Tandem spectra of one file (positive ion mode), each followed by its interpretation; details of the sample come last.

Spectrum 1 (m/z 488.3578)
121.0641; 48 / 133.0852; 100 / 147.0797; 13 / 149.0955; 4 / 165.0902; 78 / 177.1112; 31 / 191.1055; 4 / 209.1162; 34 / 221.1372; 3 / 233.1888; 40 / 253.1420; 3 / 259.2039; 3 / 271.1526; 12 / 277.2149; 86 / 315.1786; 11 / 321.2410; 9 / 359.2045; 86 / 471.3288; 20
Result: Likely CC(C)(C)CC(C)(C)c1ccc(OCCOCCOCCOCCOCCOCCO)cc1 (C26H46O7, [M+NH4]+). Class: Benzene and substituted derivatives. (p = 0.73). Elutes at 603 s.
Peak formulas, by exact mass: 121.0641 C8H9O+; 147.0797 C10H11O+; 165.0902 C10H13O2+; 191.1055 C12H15O2+; 209.1162 C12H17O3+; 233.1888 C16H25O+ from *CCOc1ccc(C(C)(C)CC(C)(C)C)cc1; 271.1526 C14H23O5+; 315.1786 C16H27O6+; 359.2045 C18H31O7+ from *c1ccc(OCCOCCOCCOCCOCCOCCO)cc1; 471.3288 C26H47O7+
Chance of each structure for C26H46O7 [M+NH4]+: CC(C)(C)CC(C)(C)c1ccc(OCCOCCOCCOCCOCCOCCO)cc1, p=0.73; other, p=0.27

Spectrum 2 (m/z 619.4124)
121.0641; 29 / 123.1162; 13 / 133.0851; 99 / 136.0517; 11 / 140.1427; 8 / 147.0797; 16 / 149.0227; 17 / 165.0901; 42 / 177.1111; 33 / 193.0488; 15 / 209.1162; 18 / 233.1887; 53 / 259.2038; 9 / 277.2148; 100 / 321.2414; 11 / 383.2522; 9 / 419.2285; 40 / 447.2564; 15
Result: By mass alone: 140.1427 C9H18N+, 133.0851 C6H13O3+, 123.1162 C9H15+, 121.0641 C8H9O+. Candidate ion formulas, none certain: C31H59N2O10+ 0.42. Elutes at 611 s.

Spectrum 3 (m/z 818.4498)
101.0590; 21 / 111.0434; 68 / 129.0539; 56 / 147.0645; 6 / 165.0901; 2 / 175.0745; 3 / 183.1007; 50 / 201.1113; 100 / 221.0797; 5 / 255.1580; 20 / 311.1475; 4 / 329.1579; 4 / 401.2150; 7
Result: Tentatively O=C1CCCCC(=O)OCCCCOC(=O)CCCCC(=O)OCCCCOC(=O)CCCCC(=O)OCCCCOC(=O)CCCCC(=O)OCCCCO1 (C40H64O16, [M+NH4]+). (p = 0.61). Elutes at 635 s.
Peak formulas, by exact mass: 101.0590 C5H9O2+; 111.0434 C6H7O2+; 129.0539 C6H9O3+; 147.0645 C6H11O4+; 183.1007 C10H15O3+; 201.1113 C10H17O4+; 221.0797 C12H13O4+; 255.1580 C14H23O4+; 401.2150 C20H33O8+
Chance of each structure for C40H64O16 [M+NH4]+: O=C1CCCCC(=O)OCCCCOC(=O)CCCCC(=O)OCCCCOC(=O)CCCCC(=O)OCCCCOC(=O)CCCCC(=O)OCCCCO1, p=0.61; other, p=0.39

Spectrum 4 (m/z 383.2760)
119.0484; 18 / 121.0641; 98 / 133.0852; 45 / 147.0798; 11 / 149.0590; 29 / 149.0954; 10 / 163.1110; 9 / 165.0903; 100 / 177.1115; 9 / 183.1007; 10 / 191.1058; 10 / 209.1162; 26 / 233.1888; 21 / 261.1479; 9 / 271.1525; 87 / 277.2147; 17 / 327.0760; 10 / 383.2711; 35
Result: Likely Triton X-45(n=4), CC(C)(C)CC(C)(C)c1ccc(OCCOCCOCCOCCO)cc1 (C22H38O5, [M+H]+). Class: Benzene and substituted derivatives. (p = 0.75). Elutes at 648 s.
Peak formulas, by exact mass: 119.0484 C8H7O+; 121.0641 C8H9O+; 147.0798 C10H11O+; 149.0590 C9H9O2+; 149.0954 C10H13O+; 163.1110 C11H15O+; 165.0903 C10H13O2+; 183.1007 C10H15O3+; 191.1058 C12H15O2+; 209.1162 C12H17O3+; 233.1888 C16H25O+ from *CCOc1ccc(C(C)(C)CC(C)(C)C)cc1; 271.1525 C14H23O5+ from *c1ccc(OCCOCCOCCOCCO)cc1; 277.2147 C18H29O2+ from *CCOCCOc1ccc(C(C)(C)CC(C)(C)C)cc1
Chance of each structure for C22H38O5 [M+H]+: Triton X-45(n=4), CC(C)(C)CC(C)(C)c1ccc(OCCOCCOCCOCCO)cc1, p=0.75; other, p=0.25

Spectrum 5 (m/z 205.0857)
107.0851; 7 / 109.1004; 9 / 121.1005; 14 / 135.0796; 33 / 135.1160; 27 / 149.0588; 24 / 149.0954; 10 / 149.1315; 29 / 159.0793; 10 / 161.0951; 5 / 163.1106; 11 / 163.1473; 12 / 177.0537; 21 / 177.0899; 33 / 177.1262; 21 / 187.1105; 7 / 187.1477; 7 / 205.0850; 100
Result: Best ion formula, uncertain: C12H13O3+. (p = 0.62). Elutes at 605 s.
Peak formulas, by exact mass: 107.0851 C8H11+; 121.1005 C9H13+; 135.0796 C9H11O+; 149.0588 C9H9O2+; 149.0954 C10H13O+; 159.0793 C11H11O+; 161.0951 C11H13O+; 177.0537 C10H9O3+; 177.0899 C11H13O2+; 205.0850 precursor
Chance of each structure for C12H14O4 [M+H-H2O]+: 4-(4-ethoxyphenyl)-4-oxobutanoic acid, CCOc1ccc(C(=O)CCC(=O)O)cc1, p=0.17; other, p=0.83

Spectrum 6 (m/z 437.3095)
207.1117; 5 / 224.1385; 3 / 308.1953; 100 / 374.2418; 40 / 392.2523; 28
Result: Neutral losses: C2H7N to 392.2523. Candidate ion formulas, none certain: C23H41N4O4+ 0.76. If right, neutral C23H40N4O4, [M+H]+. If C23H41N4O4+: fragments: 392.2523 C21H34N3O4+, 374.2418 C21H32N3O3+, 308.1953 C16H26N3O3+, 207.1117 C11H15N2O2+. Elutes at 628 s.

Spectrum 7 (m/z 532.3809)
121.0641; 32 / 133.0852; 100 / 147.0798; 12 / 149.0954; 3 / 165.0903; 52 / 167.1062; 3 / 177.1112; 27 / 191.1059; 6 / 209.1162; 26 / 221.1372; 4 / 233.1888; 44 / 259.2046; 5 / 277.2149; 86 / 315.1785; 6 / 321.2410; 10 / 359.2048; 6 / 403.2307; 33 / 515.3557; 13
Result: Likely CC(C)(C)CC(C)(C)c1ccc(OCCOCCOCCOCCOCCOCCOCCO)cc1 (C28H50O8, [M+NH4]+). Class: Benzene and substituted derivatives. (p = 0.74). Elutes at 624 s.
Peak formulas, by exact mass: 121.0641 C8H9O+; 147.0798 C10H11O+; 165.0903 C10H13O2+; 191.1059 C12H15O2+; 209.1162 C12H17O3+; 233.1888 C16H25O+ from *CCOc1ccc(C(C)(C)CC(C)(C)C)cc1; 259.2046 C18H27O+; 277.2149 C18H29O2+ from *CCOCCOc1ccc(C(C)(C)CC(C)(C)C)cc1; 315.1785 C16H27O6+; 359.2048 C18H31O7+; 403.2307 C20H35O8+ from *c1ccc(OCCOCCOCCOCCOCCOCCOCCO)cc1; 515.3557 C28H51O8+
Chance of each structure for C28H50O8 [M+NH4]+: CC(C)(C)CC(C)(C)c1ccc(OCCOCCOCCOCCOCCOCCOCCO)cc1, p=0.74; other, p=0.26

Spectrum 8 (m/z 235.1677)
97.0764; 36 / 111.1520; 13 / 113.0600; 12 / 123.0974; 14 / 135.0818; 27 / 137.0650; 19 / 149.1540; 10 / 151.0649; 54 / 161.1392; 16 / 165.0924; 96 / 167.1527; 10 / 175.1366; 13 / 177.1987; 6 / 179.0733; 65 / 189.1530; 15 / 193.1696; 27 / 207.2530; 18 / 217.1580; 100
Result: The ion is C15H23O2+. Some main peaks are unassigned, so the spectrum may be mixed. Elutes at 642 s.

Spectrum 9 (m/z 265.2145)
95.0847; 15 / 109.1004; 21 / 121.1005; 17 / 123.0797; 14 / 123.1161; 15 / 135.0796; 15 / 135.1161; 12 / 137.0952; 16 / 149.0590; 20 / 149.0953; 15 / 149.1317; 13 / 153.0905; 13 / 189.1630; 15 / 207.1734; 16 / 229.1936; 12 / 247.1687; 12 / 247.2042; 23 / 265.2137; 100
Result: The ion is C17H29O2+. (p = 0.99). Elutes at 599 s.
Peak formulas, by exact mass: 95.0847 C7H11+; 109.1004 C8H13+; 121.1005 C9H13+; 123.0797 C8H11O+; 123.1161 C9H15+; 135.0796 C9H11O+; 135.1161 C10H15+; 137.0952 C9H13O+; 149.0953 C10H13O+; 149.1317 C11H17+; 153.0905 C9H13O2+; 189.1630 C14H21+; 207.1734 C14H23O+; 229.1936 C17H25+; 247.2042 C17H27O+; 265.2137 precursor

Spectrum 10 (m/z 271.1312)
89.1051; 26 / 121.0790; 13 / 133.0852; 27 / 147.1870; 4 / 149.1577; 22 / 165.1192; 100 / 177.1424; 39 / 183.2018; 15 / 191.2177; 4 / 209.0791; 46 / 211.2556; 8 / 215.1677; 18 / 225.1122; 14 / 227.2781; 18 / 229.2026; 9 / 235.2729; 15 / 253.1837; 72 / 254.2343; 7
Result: Best ion formula, uncertain: C17H19O3+. A better scan would help confirm this. Some main peaks are unassigned, so the spectrum may be mixed. Elutes at 656 s.

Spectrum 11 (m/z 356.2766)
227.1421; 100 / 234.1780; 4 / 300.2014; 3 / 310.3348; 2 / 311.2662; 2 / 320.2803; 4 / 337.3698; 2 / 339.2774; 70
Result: The ion is C20H38NO4+. A better scan would help confirm this. Some main peaks are unassigned, so the spectrum may be mixed. Elutes at 645 s.

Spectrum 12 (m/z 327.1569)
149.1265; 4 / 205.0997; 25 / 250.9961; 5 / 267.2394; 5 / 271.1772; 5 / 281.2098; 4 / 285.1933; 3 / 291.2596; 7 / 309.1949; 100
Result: The ion is C20H23O4+. A better scan would help confirm this. Some main peaks are unassigned, so the spectrum may be mixed. Elutes at 634 s.

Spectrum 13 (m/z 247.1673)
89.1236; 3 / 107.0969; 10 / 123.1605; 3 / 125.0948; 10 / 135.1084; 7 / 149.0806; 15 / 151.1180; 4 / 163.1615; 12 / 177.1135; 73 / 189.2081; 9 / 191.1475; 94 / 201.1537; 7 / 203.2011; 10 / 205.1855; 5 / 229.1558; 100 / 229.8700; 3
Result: The ion is C16H23O2+. A better scan would help confirm this. Some main peaks are unassigned, so the spectrum may be mixed. Elutes at 644 s.

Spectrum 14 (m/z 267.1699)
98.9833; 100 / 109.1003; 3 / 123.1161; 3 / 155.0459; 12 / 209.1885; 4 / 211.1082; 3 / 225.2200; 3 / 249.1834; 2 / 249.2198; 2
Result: Likely Tributyl phosphate, CCCCOP(=O)(OCCCC)OCCCC (C12H27O4P, [M+H]+). Class: Organic phosphoric acids and derivatives. (p = 0.89). Elutes at 654 s.
Peak formulas, by exact mass: 98.9833 H4O4P+; 155.0459 C4H12O4P+
Chance of each structure for C12H27O4P [M+H]+: Tributyl phosphate, CCCCOP(=O)(OCCCC)OCCCC, p=0.89; other, p=0.11

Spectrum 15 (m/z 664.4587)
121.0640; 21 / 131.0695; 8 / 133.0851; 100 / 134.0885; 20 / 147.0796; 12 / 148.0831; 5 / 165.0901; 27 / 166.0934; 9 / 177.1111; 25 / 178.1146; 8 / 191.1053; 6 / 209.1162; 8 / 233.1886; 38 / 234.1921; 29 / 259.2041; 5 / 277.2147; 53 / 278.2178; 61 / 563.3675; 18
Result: Tentatively Oxtoxynol-10, CC(C)(C)CC(C)(C)c1ccc(OCCOCCOCCOCCOCCOCCOCCOCCOCCOCCO)cc1 or a related isomer (C34H62O11, [M+NH4]+). Class: Benzene and substituted derivatives. (p = 0.51). Elutes at 640 s.
Peak formulas, by exact mass: 121.0640 C8H9O+; 131.0695 C6H11O3+; 133.0851 C6H13O3+; 147.0796 C10H11O+; 165.0901 C10H13O2+; 177.1111 C8H17O4+; 191.1053 C12H15O2+; 209.1162 C12H17O3+; 233.1886 C16H25O+; 259.2041 C18H27O+; 277.2147 C18H29O2+
Chance of each structure for C34H62O11 [M+NH4]+: Oxtoxynol-10, CC(C)(C)CC(C)(C)c1ccc(OCCOCCOCCOCCOCCOCCOCCOCCOCCOCCO)cc1, p=0.36; CCCCCCCCc1ccc(OCCOCCOCCOCCOCCOCCOCCOCCOCCOCCO)cc1, p=0.08; CCCCCC(C)(C)c1ccc(OCCOCCOCCOCCOCCOCCOCCOCCOCCOCCO)cc1, p=0.05; other, p=0.51

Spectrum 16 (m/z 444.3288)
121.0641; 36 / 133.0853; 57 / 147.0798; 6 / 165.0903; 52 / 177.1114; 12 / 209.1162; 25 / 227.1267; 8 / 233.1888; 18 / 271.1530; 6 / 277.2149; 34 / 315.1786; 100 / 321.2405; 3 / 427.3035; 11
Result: Likely CC(C)(C)CC(C)(C)c1ccc(OCCOCCOCCOCCOCCO)cc1 (C24H42O6, [M+NH4]+). Class: Benzene and substituted derivatives. (p = 0.71). Elutes at 625 s.
Peak formulas, by exact mass: 121.0641 C8H9O+; 147.0798 C10H11O+; 165.0903 C10H13O2+; 209.1162 C12H17O3+; 227.1267 C12H19O4+; 233.1888 C16H25O+ from *CCOc1ccc(C(C)(C)CC(C)(C)C)cc1; 271.1530 C14H23O5+; 315.1786 C16H27O6+ from *c1ccc(OCCOCCOCCOCCOCCO)cc1; 427.3035 C24H43O6+
Chance of each structure for C24H42O6 [M+NH4]+: CC(C)(C)CC(C)(C)c1ccc(OCCOCCOCCOCCOCCO)cc1, p=0.71; CCCCCC(C)(C)c1ccc(OCCOCCOCCOCCOCCO)cc1, p=0.04; other, p=0.25

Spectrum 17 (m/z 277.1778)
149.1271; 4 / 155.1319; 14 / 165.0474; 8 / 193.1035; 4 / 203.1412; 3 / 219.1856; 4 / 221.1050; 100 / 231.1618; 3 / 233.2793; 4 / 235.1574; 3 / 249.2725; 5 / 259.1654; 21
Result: Best ion formula, uncertain: C17H25O3+. This ion alone may not settle the call. Some main peaks are unassigned, so the spectrum may be mixed. Elutes at 607 s.

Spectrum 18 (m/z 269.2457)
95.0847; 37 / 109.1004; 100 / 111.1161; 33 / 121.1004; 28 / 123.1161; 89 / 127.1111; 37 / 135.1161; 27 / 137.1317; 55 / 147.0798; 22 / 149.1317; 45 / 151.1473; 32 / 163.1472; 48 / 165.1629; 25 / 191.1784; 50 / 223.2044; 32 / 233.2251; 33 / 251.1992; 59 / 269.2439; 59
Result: Neutral losses: 2 H2O to 233.2251, C2H6O to 223.2044. By mass alone: 165.1629 C12H21+, 151.1473 C11H19+, 137.1317 C10H17+, 127.1111 C8H15O+, 123.1161 C9H15+, 111.1161 C8H15+, 109.1004 C8H13+, 95.0847 C7H11+. Elutes at 597 s.

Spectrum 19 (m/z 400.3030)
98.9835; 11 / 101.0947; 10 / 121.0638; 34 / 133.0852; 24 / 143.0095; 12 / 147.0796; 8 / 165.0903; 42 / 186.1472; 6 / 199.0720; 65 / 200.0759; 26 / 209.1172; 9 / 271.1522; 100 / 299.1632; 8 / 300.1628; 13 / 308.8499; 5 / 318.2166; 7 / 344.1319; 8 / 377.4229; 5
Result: Tentatively Triton X-45(n=4), CC(C)(C)CC(C)(C)c1ccc(OCCOCCOCCOCCO)cc1 (C22H38O5, [M+NH4]+). Class: Benzene and substituted derivatives. (p = 0.70). Elutes at 651 s.
Peak formulas, by exact mass: 101.0947 C6H13O+; 121.0638 C8H9O+; 147.0796 C10H11O+; 165.0903 C10H13O2+; 186.1472 C10H20NO2+; 271.1522 C14H23O5+
Chance of each structure for C22H38O5 [M+NH4]+: Triton X-45(n=4), CC(C)(C)CC(C)(C)c1ccc(OCCOCCOCCOCCO)cc1, p=0.70; other, p=0.30

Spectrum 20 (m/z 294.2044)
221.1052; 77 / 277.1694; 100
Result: Best ion formula, uncertain: C17H28NO3+. Elutes at 625 s.

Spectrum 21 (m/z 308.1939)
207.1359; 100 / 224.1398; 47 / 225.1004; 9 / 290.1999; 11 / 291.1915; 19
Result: Ion C16H26N3O3+, likely [M+H]+ of C16H25N3O3; structure open. A better scan would help confirm this. (p = 0.91). Elutes at 625 s.
Peak formulas, by exact mass: 207.1359 C13H19O2+; 224.1398 C13H20O3+•; 291.1915 C16H25N3O2+•

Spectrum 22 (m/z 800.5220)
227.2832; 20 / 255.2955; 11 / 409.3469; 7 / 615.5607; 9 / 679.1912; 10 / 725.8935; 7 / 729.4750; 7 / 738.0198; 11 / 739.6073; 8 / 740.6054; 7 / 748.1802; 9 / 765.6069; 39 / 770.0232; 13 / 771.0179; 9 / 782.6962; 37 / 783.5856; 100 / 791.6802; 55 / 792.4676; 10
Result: Best ion formula, uncertain: C42H70N7O8+. This ion alone may not settle the call. Some main peaks are unassigned, so the spectrum may be mixed. Elutes at 609 s.

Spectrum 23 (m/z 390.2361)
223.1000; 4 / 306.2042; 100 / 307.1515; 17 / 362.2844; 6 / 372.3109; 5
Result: Candidate ion formulas, none certain: C21H32N3O4+ 0.42. Elutes at 639 s.

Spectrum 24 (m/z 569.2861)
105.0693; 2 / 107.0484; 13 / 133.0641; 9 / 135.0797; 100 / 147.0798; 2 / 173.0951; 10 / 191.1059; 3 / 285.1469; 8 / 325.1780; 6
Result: Tentatively CC(C)(c1ccc(O)cc1)c1ccc(OCC(O)COc2ccc(C(C)(C)c3ccc(OCC4CO4)cc3)cc2)cc1 or a related isomer (C36H40O6, [M+H]+). Class: Benzene and substituted derivatives. (p = 0.51). Elutes at 619 s.
Peak formulas, by exact mass: 107.0484 C7H7O+; 133.0641 C9H9O+; 135.0797 C9H11O+; 173.0951 C12H13O+; 285.1469 C18H21O3+; 325.1780 C21H25O3+
Chance of each structure for C36H40O6 [M+H]+: CC1(C)c2ccc(cc2)OCC(O)COc2ccc(cc2)C(C)(C)c2ccc(cc2)OCC(O)COc2ccc1cc2, p=0.30; CC(C)(c1ccc(O)cc1)c1ccc(OCC(O)COc2ccc(C(C)(C)c3ccc(OCC4CO4)cc3)cc2)cc1, p=0.25; other, p=0.45

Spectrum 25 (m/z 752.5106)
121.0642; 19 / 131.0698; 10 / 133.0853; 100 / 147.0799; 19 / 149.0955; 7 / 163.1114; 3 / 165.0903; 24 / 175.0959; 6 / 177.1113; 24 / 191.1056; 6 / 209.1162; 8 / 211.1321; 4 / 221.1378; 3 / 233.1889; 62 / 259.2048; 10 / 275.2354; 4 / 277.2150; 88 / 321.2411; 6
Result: Tentatively CC(C)(C)CC(C)(C)c1ccc(OCCOCCOCCOCCOCCOCCOCCOCCOCCOCCOCCOCCO)cc1 or a related isomer (C38H70O13, [M+NH4]+). (p = 0.51). Elutes at 628 s.
Peak formulas, by exact mass: 121.0642 C8H9O+; 131.0698 C6H11O3+; 133.0853 C6H13O3+; 147.0799 C10H11O+; 149.0955 C10H13O+; 165.0903 C10H13O2+; 175.0959 C8H15O4+; 177.1113 C8H17O4+; 191.1056 C12H15O2+; 209.1162 C12H17O3+; 211.1321 C12H19O3+; 233.1889 C16H25O+; 259.2048 C18H27O+; 275.2354 C19H31O+; 277.2150 C18H29O2+; 321.2411 C20H33O3+
Chance of each structure for C38H70O13 [M+NH4]+: CC(C)(C)CC(C)(C)c1ccc(OCCOCCOCCOCCOCCOCCOCCOCCOCCOCCOCCOCCO)cc1, p=0.25; CCCCCCCCc1ccc(OCCOCCOCCOCCOCCOCCOCCOCCOCCOCCOCCOCCO)cc1, p=0.17; other, p=0.58

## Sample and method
Sample origin: Homo sapiens
Instrument: LTQ Orbitrap Velos
Sample metadata: method: lipidomics, positive mode, HSS T3 column, LTQ Orbitrap Velos; time: 24 h; treatment: mock infection; extract: MPLEx chloroform phase (lipids); material: primary human microvascular endothelial cells
Study: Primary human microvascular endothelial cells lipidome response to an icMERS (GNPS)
Tags: omics, lipidomics, MERS-CoV
